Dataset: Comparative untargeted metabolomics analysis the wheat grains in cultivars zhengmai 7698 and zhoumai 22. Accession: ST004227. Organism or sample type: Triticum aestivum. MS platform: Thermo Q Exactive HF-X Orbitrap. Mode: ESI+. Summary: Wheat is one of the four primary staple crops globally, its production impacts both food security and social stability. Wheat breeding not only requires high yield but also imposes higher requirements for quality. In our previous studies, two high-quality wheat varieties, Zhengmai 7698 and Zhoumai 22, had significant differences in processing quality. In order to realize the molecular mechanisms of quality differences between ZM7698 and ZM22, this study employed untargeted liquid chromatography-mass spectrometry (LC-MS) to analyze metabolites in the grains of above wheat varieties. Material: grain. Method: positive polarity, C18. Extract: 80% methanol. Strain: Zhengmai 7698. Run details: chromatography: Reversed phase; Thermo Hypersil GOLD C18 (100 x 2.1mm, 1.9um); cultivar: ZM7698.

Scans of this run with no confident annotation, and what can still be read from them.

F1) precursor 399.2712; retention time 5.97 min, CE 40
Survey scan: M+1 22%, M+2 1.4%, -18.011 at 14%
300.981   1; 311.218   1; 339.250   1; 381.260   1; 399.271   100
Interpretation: Ion formula probably C20H40NaO6+. A better scan would help confirm this.

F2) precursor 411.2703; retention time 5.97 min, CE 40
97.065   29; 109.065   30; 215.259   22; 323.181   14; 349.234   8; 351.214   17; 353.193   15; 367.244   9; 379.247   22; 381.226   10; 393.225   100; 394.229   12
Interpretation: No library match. No formula scored well. By mass alone: 109.065 C7H9O+, 97.065 C6H9O+. The spectrum may be mixed.

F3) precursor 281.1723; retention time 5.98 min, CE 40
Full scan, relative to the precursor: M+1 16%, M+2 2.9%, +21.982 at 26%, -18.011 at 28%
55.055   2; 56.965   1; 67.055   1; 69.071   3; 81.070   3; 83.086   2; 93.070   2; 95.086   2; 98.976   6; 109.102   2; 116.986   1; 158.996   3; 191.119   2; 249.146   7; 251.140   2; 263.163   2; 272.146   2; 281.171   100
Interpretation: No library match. No formula scored well. Mass differences fit H2O to 263.163, CH4O to 249.146. By mass alone: 109.102 C8H13+, 95.086 C7H11+, 83.086 C6H11+, 81.070 C6H9+, 69.071 C5H9+, 67.055 C5H7+, 55.055 C4H7+.

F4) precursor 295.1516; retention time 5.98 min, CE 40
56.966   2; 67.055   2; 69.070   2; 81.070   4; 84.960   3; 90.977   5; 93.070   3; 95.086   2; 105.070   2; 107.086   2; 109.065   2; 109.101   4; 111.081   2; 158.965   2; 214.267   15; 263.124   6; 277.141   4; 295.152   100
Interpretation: Ion formula C14H24NaO5+; adduct and structure open. Another ion of the same compound would help confirm this. The spectrum may be mixed.

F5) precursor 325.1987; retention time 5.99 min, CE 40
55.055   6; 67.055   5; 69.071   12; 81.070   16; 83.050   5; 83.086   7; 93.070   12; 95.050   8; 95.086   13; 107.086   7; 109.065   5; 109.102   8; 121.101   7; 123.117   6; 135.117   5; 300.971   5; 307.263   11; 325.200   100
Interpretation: Ion formula probably C16H30NaO5+. The call may need more than this one scan. The spectrum may be mixed.
Assigned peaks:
  325.200 precursor
  135.117 C10H15+
  123.117 C9H15+
  121.101 C9H13+
  109.102 C8H13+
  109.065 C7H9O+
  107.086 C8H11+
  95.086 C7H11+
  95.050 C6H7O+
  93.070 C7H9+
  83.086 C6H11+
  83.050 C5H7O+
  81.070 C6H9+
  69.071 C5H9+
  67.055 C5H7+
  55.055 C4H7+

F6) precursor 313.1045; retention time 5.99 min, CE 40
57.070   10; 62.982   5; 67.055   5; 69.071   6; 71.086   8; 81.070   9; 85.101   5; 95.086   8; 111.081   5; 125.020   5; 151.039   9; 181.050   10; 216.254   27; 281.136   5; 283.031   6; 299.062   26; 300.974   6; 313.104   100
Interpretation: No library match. No formula scored well. By mass alone: 111.081 C7H11O+, 95.086 C7H11+, 85.101 C6H13+, 81.070 C6H9+, 71.086 C5H11+, 69.071 C5H9+, 67.055 C5H7+, 57.070 C4H9+. The spectrum may be mixed.

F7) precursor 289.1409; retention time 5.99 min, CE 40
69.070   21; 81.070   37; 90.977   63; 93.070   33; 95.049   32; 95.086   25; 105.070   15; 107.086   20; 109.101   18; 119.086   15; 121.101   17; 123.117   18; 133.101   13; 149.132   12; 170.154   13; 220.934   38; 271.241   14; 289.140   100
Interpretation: Likely formula C15H22O4 ([M+Na]+, ion C15H22NaO4+). The spectrum may be mixed.
Assigned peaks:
  289.140 precursor
  149.132 C11H17+
  133.101 C10H13+
  123.117 C9H15+
  121.101 C9H13+
  119.086 C9H11+
  109.101 C8H13+
  107.086 C8H11+
  105.070 C8H9+
  95.086 C7H11+
  95.049 C6H7O+
  93.070 C7H9+
  81.070 C6H9+
  69.070 C5H9+

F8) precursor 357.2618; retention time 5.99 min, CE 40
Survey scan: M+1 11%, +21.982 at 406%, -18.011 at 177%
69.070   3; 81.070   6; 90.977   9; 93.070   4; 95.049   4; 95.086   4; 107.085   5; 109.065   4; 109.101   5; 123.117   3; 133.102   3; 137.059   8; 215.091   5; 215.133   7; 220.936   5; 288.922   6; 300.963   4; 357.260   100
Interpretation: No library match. No formula scored well. By mass alone: 133.102 C10H13+, 123.117 C9H15+, 109.101 C8H13+, 107.085 C8H11+, 95.086 C7H11+, 95.049 C6H7O+, 93.070 C7H9+, 81.070 C6H9+, 69.070 C5H9+.

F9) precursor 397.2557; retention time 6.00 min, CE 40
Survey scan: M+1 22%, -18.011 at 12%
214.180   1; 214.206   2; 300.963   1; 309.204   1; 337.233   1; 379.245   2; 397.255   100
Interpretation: Ion formula C20H38NaO6+; adduct and structure open. A better scan would help confirm this.

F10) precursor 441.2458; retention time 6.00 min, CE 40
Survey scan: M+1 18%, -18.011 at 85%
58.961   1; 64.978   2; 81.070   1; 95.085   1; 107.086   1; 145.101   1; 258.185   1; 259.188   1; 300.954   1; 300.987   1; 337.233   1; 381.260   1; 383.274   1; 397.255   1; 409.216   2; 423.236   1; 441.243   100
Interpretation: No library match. No formula scored well. Mass differences fit H2O to 423.236. By mass alone: 145.101 C11H13+, 107.086 C8H11+, 95.085 C7H11+, 81.070 C6H9+.

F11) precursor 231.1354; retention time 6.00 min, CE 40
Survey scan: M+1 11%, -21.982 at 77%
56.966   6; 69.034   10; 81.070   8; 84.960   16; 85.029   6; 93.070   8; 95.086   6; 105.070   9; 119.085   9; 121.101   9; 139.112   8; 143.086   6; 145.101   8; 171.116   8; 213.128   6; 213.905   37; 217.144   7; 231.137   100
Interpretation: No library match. No formula scored well. By mass alone: 121.101 C9H13+, 119.085 C9H11+, 105.070 C8H9+, 95.086 C7H11+, 93.070 C7H9+, 85.029 C4H5O2+, 81.070 C6H9+, 69.034 C4H5O+.

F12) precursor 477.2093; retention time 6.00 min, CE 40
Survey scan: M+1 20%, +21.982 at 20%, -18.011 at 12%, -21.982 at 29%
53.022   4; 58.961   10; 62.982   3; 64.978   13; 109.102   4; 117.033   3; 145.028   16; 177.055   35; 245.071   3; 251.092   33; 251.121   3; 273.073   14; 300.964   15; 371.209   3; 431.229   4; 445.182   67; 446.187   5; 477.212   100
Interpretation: Likely formula C23H34O9 ([M+Na]+, ion C23H34NaO9+).
Assigned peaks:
  477.212 precursor
  445.182 C22H30NaO8+ (CH4O lost)
  371.209 C19H31O7+
  251.092 C13H15O5+
  177.055 C10H9O3+
  145.028 C9H5O2+
  117.033 C8H5O+
  109.102 C8H13+

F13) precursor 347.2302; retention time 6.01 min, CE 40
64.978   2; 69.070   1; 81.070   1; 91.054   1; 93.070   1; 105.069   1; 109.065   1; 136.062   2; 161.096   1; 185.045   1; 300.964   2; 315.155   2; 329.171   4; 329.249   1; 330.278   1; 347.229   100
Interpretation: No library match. No formula scored well. By mass alone: 109.065 C7H9O+, 93.070 C7H9+, 91.054 C7H7+, 81.070 C6H9+, 69.070 C5H9+. Often a marker: 91.054 (benzyl or tropylium); isomers are possible. The spectrum may be mixed.

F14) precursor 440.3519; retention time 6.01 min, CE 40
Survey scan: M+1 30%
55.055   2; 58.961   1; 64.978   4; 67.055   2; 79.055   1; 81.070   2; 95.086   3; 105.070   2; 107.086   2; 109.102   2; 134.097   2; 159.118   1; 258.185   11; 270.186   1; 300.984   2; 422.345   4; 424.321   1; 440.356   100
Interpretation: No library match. No formula scored well. By mass alone: 159.118 C12H15+, 134.097 C9H12N+, 109.102 C8H13+, 107.086 C8H11+, 105.070 C8H9+, 95.086 C7H11+, 81.070 C6H9+, 79.055 C6H7+, 67.055 C5H7+, 55.055 C4H7+.

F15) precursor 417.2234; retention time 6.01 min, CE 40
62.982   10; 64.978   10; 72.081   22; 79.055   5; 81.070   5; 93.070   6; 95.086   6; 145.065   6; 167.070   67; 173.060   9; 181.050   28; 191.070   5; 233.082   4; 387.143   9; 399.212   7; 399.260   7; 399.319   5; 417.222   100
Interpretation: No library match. No formula scored well. By mass alone: 95.086 C7H11+, 93.070 C7H9+, 81.070 C6H9+, 79.055 C6H7+, 72.081 C4H10N+. The spectrum may be mixed.
